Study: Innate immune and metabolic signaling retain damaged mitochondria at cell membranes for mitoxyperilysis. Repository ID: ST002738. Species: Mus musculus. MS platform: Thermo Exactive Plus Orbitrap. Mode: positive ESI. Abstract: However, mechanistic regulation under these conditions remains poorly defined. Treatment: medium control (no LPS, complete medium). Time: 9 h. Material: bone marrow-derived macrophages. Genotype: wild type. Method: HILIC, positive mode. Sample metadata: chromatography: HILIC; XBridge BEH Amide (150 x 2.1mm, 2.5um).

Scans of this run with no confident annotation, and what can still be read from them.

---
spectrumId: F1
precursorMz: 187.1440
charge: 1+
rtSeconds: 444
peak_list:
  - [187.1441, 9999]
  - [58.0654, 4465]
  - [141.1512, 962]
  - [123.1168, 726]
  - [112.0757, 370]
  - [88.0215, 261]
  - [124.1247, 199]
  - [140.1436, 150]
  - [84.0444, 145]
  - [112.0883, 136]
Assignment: Tentatively 2,2,6,6-tetramethyl-4-nitropiperidine, CC1(C)CC([N+](=O)[O-])CC(C)(C)N1 (C9H18N2O2, [M+H]+). Estimated probability 0.62.
Peaks: 187.1441 precursor | 112.0757 C6H10NO+ (loss of C3H9NO) | 58.0654 C3H8N+
Structure candidates for C9H18N2O2 [M+H]+, most likely first: 2,2,6,6-tetramethyl-4-nitropiperidine, CC1(C)CC([N+](=O)[O-])CC(C)(C)N1, p=62% | none of these, p=38%

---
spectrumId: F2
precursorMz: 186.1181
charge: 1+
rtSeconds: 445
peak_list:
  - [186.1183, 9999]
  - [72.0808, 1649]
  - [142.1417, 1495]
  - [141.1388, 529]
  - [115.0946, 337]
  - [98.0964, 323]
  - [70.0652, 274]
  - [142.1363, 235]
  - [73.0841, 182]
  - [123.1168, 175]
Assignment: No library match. Formula: undetermined. Small ions: 141.1388 C8H17N2+, 123.1168 C9H15+.

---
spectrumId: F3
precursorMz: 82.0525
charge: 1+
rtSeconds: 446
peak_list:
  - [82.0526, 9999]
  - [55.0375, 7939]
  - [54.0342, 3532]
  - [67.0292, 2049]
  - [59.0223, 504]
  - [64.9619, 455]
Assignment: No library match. Formula: undetermined. Small ions: 67.0292 C3H3N2+, 54.0342 C3H4N+.
